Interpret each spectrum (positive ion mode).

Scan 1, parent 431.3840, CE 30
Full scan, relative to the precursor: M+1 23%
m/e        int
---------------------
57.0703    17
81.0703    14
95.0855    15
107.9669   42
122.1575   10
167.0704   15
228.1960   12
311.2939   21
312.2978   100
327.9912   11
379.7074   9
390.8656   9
By mass alone: 167.0704 C9H11O3+, 95.0855 C7H11+, 81.0703 C6H9+, 57.0703 C4H9+. Formula: undetermined. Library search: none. Eluted at 1105 s.

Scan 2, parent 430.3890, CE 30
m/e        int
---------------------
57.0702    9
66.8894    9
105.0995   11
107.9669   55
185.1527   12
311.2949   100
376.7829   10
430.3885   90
Tentative composition C25H52NO4+. (p = 0.51). Eluted at 1107 s.
Assigned peaks: 57.0702 C4H9+; 311.2949 C20H39O2+; 430.3885 precursor

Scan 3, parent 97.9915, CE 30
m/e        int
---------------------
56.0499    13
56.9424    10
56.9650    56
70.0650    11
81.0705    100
Formula: undetermined. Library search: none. The spectrum may be mixed. Eluted at 1108 s.

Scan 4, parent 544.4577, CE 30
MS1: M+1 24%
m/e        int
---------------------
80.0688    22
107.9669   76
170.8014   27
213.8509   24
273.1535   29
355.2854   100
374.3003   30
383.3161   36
Tentative composition C31H62NO6+. Eluted at 1119 s.

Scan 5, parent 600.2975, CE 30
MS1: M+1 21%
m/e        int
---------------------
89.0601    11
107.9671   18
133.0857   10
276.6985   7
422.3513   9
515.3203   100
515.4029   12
By mass alone: 133.0857 C6H13O3+, 89.0601 C4H9O2+. Formula: undetermined. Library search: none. Eluted at 1128 s.

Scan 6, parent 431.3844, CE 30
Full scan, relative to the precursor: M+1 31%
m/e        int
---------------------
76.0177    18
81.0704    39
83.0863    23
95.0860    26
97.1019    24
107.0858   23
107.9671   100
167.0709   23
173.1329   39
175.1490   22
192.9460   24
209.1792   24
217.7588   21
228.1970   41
By mass alone: 173.1329 C13H17+, 167.0709 C9H11O3+, 107.0858 C8H11+, 95.0860 C7H11+, 81.0704 C6H9+. Formula: undetermined. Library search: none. Eluted at 1129 s.

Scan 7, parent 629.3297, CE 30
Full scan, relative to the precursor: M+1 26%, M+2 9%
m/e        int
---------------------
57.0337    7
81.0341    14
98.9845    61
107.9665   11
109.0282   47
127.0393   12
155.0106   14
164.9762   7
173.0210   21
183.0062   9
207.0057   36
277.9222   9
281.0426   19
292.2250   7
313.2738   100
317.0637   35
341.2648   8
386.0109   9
By mass alone: 127.0393 C6H7O3+, 109.0282 C6H5O2+, 81.0341 C5H5O+, 57.0337 C3H5O+. Formula: undetermined. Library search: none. Eluted at 1133 s.

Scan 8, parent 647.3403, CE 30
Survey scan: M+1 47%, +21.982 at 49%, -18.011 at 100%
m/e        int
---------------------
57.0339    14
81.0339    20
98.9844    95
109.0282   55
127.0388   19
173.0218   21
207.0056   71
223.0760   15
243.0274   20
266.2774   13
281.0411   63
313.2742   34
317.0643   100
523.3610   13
By mass alone: 127.0388 C6H7O3+, 109.0282 C6H5O2+, 81.0339 C5H5O+, 57.0339 C3H5O+. Formula: undetermined. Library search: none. Eluted at 1133 s.

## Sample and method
Acquired on: Thermo Q Exactive Orbitrap
Run details: run type: pooled QC; material: Feces; chromatography: Reversed phase; Thermo Hypersil GOLD aQ (100 x 2.1mm,1.9um)
Dataset: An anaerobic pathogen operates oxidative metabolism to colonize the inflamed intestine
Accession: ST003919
